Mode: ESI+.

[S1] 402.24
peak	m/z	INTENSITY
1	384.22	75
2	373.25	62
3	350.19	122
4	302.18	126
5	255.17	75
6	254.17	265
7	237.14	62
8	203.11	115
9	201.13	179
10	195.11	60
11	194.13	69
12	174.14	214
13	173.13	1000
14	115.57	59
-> Best ion formula, uncertain: C22H32N3O4+. The call may need more than this one scan. Elutes at 955 s.

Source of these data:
Organism or sample type: Homo sapiens
Mass spectrometer: maXis
Study design: Sputum samples from people with cystic fibrosis are compared with samples from non-CF (healthy) individuals by LC-MS/MS on a maXis instrument. The design supports a comparison of disease groups.
Clinical group: non-CF healthy
Material: sputum
Method: maXis instrument, HPLC
Project: CF sputum HPLC CF v non-CF maxis
MassIVE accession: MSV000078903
